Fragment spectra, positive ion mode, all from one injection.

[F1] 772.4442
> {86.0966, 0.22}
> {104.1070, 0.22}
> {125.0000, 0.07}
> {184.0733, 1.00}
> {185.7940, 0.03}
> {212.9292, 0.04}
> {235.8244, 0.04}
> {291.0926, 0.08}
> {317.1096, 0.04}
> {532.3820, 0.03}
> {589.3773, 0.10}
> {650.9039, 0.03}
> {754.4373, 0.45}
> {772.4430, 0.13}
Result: Neutral losses: H2O to 754.4373. Small ions: 104.1070 C5H14NO+, 86.0966 C5H12N+. Retention 5.8 min.

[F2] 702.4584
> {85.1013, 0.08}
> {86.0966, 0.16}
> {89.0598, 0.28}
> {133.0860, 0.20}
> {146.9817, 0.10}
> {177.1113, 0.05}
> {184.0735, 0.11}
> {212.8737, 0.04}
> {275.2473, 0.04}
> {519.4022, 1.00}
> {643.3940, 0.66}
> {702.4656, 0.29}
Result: Small ions: 89.0598 C4H9O2+, 86.0966 C5H12N+, 85.1013 C6H13+. Retention 5.6 min.

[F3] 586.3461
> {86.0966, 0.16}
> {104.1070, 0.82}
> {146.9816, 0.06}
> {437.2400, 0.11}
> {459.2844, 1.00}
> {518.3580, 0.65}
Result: Small ions: 104.1070 C5H14NO+, 86.0966 C5H12N+. Retention 5.3 min.

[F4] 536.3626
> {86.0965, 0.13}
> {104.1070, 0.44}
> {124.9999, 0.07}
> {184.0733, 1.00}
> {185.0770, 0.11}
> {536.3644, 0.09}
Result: Small ions: 104.1070 C5H14NO+, 86.0965 C5H12N+. Retention 5.4 min.

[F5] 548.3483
> {86.0965, 0.19} C5H12N+
> {104.1070, 1.00} C5H14NO+
> {489.2744, 0.22} C23H47KO6P+ (C3H9N lost)
> {548.3466, 0.18} C26H56KNO6P+ (precursor)
Result: Tentatively the lipid PC O-18:0 (C26H56NO6P, [M+K]+). Another ion of the same compound would help confirm this. Retention 5.7 min.

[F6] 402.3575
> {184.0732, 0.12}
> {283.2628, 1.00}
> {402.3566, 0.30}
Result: Tentative formulas, best first: C23H48NO4+ 0.82. Retention 5.3 min.

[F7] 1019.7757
> {86.0966, 0.09} C5H12N+
> {104.1070, 1.00} C5H14NO+
> {124.9999, 0.04} C2H6O4P+
> {184.0733, 0.12}
> {510.3919, 0.54}
Result: Tentative composition C52H113N2O12P2+. Retention 5.7 min.

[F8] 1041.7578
> {86.0965, 0.18} C5H12N+
> {104.1070, 1.00} C5H14NO+
> {146.9817, 0.05}
> {473.3002, 0.88}
> {532.3735, 0.75}
Result: Likely the lipid LPC O-18:0 (C26H56NO6P, [2M+Na]+). Another ion of the same compound would help confirm this. Retention 5.7 min.

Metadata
Source: Tunicata
Mass spectrometer: 6545 Q-TOF LC/MS
Study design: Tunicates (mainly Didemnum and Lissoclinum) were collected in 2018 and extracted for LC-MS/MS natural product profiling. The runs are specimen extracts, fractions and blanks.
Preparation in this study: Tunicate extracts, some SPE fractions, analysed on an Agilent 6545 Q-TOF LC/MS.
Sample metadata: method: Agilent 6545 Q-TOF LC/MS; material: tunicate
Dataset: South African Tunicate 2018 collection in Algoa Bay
